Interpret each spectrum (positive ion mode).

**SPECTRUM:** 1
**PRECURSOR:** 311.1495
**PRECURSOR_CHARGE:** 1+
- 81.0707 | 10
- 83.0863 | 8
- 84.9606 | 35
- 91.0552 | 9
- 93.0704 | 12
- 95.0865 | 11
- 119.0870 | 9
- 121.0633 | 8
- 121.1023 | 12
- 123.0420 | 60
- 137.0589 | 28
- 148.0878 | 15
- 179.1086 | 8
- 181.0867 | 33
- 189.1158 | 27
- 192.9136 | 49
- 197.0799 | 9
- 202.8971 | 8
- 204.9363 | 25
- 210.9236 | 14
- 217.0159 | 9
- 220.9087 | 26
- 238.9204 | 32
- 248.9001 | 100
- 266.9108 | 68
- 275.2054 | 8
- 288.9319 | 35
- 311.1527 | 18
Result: Small ions: 121.1023 C9H13+, 95.0865 C7H11+, 93.0704 C7H9+, 91.0552 C7H7+, 83.0863 C6H11+, 81.0707 C6H9+. Retention 3.3 min.

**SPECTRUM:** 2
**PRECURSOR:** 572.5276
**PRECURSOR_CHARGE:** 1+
- 81.0702 | 14 C6H9+
- 83.0864 | 9 C6H11+
- 86.0610 | 16 C4H8NO+
- 95.0857 | 19 C7H11+
- 97.1022 | 9 C7H13+
- 109.1023 | 15 C8H13+
- 121.1013 | 15 C9H13+
- 123.1181 | 8 C9H15+
- 133.1030 | 10
- 135.1168 | 16 C10H15+
- 137.1345 | 8
- 149.1340 | 9
- 163.1508 | 12
- 191.1824 | 10
- 252.2729 | 10
- 264.2684 | 53 C18H34N+
- 265.2555 | 12
- 265.2764 | 12
- 272.2625 | 8
- 282.2788 | 100 C18H36NO+
- 283.2813 | 25
- 300.2895 | 31 C18H38NO2+
- 301.2968 | 8
- 536.5006 | 18 C34H66NO3+ (2 H2O lost)
- 537.5170 | 10
- 554.5140 | 83 C34H68NO4+ (H2O lost)
- 555.5194 | 33
- 572.5280 | 20 precursor
Result: A weak lead: Cer 34:0;O4, C34H69NO5, [M+H]+. Retention 7.0 min.

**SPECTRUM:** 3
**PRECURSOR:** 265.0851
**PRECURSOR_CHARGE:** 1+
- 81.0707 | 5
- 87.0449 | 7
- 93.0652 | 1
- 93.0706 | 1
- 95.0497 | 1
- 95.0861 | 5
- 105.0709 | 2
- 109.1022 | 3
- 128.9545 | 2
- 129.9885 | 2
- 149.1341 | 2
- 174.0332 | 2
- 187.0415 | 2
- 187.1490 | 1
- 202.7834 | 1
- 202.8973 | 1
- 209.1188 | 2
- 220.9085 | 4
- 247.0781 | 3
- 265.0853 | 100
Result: Candidate ion formulas, none certain: C9H17N2O5S+ (60% of fragment height). Small ions: 109.1022 C8H13+, 105.0709 C8H9+, 95.0861 C7H11+, 93.0706 C7H9+, 87.0449 C4H7O2+, 81.0707 C6H9+. Retention 4.4 min.

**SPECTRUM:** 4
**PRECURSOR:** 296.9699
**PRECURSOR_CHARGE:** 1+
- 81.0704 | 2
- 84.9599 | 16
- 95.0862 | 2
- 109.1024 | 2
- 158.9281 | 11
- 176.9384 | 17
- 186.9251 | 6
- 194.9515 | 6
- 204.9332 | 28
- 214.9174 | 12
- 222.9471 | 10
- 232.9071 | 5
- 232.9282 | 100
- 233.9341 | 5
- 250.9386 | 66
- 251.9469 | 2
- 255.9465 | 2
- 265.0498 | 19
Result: Reads as inorganic or metal-containing ion. Retention 3.9 min.

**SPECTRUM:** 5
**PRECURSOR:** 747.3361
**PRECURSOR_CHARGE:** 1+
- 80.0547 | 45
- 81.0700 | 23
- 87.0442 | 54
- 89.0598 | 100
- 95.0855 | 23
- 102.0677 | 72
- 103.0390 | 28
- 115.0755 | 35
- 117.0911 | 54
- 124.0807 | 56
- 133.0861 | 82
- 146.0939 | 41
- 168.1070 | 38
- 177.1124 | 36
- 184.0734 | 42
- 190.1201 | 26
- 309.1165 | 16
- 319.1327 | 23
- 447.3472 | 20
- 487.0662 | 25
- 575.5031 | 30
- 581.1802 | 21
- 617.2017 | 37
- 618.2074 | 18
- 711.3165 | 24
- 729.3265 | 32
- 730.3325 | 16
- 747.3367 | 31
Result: Precursor loses H2O to 729.3265, 2 H2O to 711.3165. Small ions: 103.0390 C4H7O3+, 95.0855 C7H11+, 89.0598 C4H9O2+, 87.0442 C4H7O2+, 81.0700 C6H9+. Retention 5.7 min.

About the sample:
Organism: Zea mays with Bacillus subtilis
Instrument: Q-Exactive
Study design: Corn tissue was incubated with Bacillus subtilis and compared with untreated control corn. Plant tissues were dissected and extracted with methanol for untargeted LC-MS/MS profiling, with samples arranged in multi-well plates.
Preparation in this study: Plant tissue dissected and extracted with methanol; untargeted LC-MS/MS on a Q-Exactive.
Treatment: Bacillus subtilis inoculation
Extract: methanol
Material: corn plant tissue
Project: Corn-Bacillus Interaction V
Keywords: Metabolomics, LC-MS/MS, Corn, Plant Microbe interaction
